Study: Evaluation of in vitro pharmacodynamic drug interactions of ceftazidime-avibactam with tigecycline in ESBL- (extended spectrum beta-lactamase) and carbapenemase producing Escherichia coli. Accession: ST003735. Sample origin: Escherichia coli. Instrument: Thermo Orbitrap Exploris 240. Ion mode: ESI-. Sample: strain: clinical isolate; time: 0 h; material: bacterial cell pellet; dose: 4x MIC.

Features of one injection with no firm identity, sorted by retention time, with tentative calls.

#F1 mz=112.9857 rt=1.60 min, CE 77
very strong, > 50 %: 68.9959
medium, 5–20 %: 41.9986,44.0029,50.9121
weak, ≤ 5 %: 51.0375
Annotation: [M-H]- of C2HF3O2; best candidate, uncertain: Trifluoroacetic acid, O=C(O)C(F)(F)F. Class: Carboxylic acids and derivatives.
Fragment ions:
  68.9959: CF3-
Structure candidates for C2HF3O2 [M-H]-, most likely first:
  Trifluoroacetic acid, O=C(O)C(F)(F)F: 0.52
  2,2-difluoro-2-hydroxyacetyl fluoride, O=C(F)C(O)(F)F: 0.11
  3,3,4-trifluorodioxetane, FC1OOC1(F)F: 0.05
  none of these: 0.32

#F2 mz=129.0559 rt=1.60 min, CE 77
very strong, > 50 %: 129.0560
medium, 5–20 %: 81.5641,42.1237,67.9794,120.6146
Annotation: The ion is C6H9O3-. A better scan would help confirm this.

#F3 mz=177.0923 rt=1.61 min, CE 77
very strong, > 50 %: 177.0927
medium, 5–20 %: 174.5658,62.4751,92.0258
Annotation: The ion is C11H13O2-. A better scan would help confirm this.

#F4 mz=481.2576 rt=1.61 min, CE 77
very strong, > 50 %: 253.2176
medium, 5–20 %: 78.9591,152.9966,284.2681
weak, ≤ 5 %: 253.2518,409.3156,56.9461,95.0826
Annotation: Likely the lipid LPG 16:1 (C22H43O9P, [M-H]-).
Fragment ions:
  78.9591: O3P-
  152.9966: C3H6O5P-
  253.2176: C16H29O2-

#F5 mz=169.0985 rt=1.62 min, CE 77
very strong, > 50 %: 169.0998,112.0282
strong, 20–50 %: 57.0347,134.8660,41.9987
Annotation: Likely formula C8H14N2O2 ([M-H]-, ion C8H13N2O2-).
Fragment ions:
  41.9987: CNO-
  57.0347: C3H5O-
  112.0282: C4H4N2O2-•
  169.0998: C8H13N2O2- (precursor)

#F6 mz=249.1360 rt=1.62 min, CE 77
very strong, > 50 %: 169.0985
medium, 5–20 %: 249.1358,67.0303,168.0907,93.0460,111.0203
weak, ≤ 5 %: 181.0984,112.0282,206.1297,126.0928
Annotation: Tentatively Cyclo(histidyl-leucyl), CC(C)CC1NC(=O)C(Cc2cnc[nH]2)NC1=O or a related isomer (C12H18N4O2, [M-H]-). Class: Carboxylic acids and derivatives.
Fragment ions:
  67.0303: C3H3N2-
  93.0460: C5H5N2-
  111.0203: C4H3N2O2-
  169.0985: C8H13N2O2-
  181.0984: C9H13N2O2-
  249.1358: C12H17N4O2- (precursor)
Structure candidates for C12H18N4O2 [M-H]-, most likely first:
  Cyclo(histidyl-leucyl), CC(C)CC1NC(=O)C(Cc2cnc[nH]2)NC1=O: 0.67
  none of these: 0.33

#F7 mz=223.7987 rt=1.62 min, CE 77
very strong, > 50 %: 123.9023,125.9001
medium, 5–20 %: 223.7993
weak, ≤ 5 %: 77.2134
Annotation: Reads as inorganic or metal-containing ion. A better scan would help confirm this.

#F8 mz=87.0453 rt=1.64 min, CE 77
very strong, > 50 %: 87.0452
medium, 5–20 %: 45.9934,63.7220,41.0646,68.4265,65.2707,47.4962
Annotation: Ion formula probably C4H7O2-. A better scan would help confirm this.

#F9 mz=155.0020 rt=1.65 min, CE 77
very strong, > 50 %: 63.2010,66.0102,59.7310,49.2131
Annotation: Ion formula probably C3H7O5S-. A better scan would help confirm this. Some main peaks are unassigned, so the spectrum may be mixed.

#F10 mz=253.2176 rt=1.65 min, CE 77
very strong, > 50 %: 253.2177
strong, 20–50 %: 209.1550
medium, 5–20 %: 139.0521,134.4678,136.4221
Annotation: Likely formula C16H30O2 ([M-H]-, ion C16H29O2-). A better scan would help confirm this.
Fragment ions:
  209.1550: C13H21O2-
  253.2177: C16H29O2- (precursor)

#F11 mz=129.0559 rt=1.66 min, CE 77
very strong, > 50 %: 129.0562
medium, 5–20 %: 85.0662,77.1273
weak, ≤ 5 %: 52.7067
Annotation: The ion is C6H9O3-. A better scan would help confirm this.

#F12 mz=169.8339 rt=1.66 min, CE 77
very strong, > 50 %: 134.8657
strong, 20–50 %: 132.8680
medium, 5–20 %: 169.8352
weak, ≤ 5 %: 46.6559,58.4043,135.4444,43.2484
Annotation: Reads as inorganic or metal-containing ion. A better scan would help confirm this.

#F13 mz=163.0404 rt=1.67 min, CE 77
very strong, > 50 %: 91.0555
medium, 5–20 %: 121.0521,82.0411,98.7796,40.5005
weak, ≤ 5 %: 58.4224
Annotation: [M-H]- of C9H8O3; best candidate, uncertain: Phenylpyruvic acid, O=C(O)C(=O)Cc1ccccc1. Class: Benzene and substituted derivatives.
Fragment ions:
  91.0555: C7H7-
Structure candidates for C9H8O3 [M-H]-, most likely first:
  Phenylpyruvic acid, O=C(O)C(=O)Cc1ccccc1: 0.59
  3-hydroxy-7-methyl-3H-2-benzofuran-1-one, Cc1cccc2c1C(=O)OC2O: 0.03
  none of these: 0.38

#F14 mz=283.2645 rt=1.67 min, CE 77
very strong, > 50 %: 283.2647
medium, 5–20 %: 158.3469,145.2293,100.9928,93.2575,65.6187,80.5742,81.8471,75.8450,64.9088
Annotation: Ion formula probably C18H35O2-. A better scan would help confirm this.

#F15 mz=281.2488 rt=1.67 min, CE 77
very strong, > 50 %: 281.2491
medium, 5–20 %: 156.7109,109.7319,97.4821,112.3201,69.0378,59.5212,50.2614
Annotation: The ion is C18H33O2-. A better scan would help confirm this.

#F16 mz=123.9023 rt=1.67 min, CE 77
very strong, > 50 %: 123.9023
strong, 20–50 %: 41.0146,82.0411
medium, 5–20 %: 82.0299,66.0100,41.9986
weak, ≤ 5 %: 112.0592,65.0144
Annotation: Not annotated.

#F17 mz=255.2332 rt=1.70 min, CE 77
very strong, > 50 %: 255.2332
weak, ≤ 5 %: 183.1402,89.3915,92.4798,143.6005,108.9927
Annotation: The ion is C16H31O2-. A better scan would help confirm this.

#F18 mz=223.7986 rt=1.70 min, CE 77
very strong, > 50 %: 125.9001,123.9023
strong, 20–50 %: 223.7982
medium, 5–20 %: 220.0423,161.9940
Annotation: Reads as inorganic or metal-containing ion.

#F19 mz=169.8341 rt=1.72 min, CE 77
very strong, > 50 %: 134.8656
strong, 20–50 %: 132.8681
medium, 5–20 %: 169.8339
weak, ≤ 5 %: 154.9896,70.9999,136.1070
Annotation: Reads as inorganic or metal-containing ion.

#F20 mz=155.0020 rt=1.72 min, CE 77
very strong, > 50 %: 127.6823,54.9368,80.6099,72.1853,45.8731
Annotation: Ion formula probably C3H7O5S-. A better scan would help confirm this. Some main peaks are unassigned, so the spectrum may be mixed.

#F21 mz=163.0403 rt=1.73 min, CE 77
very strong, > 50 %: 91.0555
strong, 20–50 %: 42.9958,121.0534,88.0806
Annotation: Likely formula C9H8O3 ([M-H]-, ion C9H7O3-). A better scan would help confirm this.
Fragment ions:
  91.0555: C7H7-
Structure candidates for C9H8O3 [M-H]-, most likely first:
  Phenylpyruvic acid, O=C(O)C(=O)Cc1ccccc1: 0.32
  4-oxatricyclo[5.2.1.02,6]dec-1-ene-3,5-dione, O=C1OC(=O)C2C1=C1CCC2C1: 0.06
  none of these: 0.62

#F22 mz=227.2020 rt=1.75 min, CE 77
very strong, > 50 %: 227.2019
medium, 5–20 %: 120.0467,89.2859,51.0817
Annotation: The ion is C14H27O2-. A better scan would help confirm this.

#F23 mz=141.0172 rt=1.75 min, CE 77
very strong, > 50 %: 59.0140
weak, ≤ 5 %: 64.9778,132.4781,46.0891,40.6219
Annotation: Ion formula probably C4H6NaO4-. This ion alone may not settle the call.
Fragment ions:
  59.0140: C2H3O2-

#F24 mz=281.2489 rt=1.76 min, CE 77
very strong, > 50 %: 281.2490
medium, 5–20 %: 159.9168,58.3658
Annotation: The ion is C18H33O2-. A better scan would help confirm this.

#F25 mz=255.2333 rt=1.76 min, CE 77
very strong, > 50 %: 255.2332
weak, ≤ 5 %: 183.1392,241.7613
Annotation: The ion is C16H31O2-. A better scan would help confirm this.
Fragment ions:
  183.1392: C11H19O2-
  255.2332: C16H31O2- (precursor)

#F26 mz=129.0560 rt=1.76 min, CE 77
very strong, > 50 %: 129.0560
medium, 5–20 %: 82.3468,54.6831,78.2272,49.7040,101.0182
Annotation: The ion is C6H9O3-. A better scan would help confirm this.

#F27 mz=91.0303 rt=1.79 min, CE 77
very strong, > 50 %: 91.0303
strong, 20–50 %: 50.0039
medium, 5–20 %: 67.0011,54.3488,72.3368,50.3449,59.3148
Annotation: The ion is C5H3N2-. A better scan would help confirm this.

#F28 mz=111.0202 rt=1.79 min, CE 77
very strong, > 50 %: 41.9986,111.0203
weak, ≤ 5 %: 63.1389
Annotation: The ion is C4H3N2O2-. A better scan would help confirm this.
Fragment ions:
  41.9986: CNO-
  111.0203: C4H3N2O2- (precursor)

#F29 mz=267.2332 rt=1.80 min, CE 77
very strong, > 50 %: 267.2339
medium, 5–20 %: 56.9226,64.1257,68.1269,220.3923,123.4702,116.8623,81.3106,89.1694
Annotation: Ion formula probably C17H31O2-. A better scan would help confirm this.

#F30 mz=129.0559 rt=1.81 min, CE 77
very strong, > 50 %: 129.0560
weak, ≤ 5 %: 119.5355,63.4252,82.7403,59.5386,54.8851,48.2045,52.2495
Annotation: The ion is C6H9O3-. A better scan would help confirm this.

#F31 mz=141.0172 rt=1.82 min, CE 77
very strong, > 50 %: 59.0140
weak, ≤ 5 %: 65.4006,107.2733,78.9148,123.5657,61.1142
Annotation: Ion formula probably C4H6NaO4-. This ion alone may not settle the call.
Fragment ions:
  59.0140: C2H3O2-

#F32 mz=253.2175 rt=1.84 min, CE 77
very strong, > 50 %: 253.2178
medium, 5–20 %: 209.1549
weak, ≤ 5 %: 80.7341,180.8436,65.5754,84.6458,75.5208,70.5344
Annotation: The ion is C16H29O2-. A better scan would help confirm this.

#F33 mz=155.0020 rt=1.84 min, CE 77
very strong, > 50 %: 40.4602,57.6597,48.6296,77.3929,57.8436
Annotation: Ion formula probably C3H7O5S-. A better scan would help confirm this. Some main peaks are unassigned, so the spectrum may be mixed.

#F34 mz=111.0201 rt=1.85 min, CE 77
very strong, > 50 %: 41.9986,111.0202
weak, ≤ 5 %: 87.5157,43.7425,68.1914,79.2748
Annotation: The ion is C4H3N2O2-. A better scan would help confirm this.
Fragment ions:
  41.9986: CNO-
  111.0202: C4H3N2O2- (precursor)
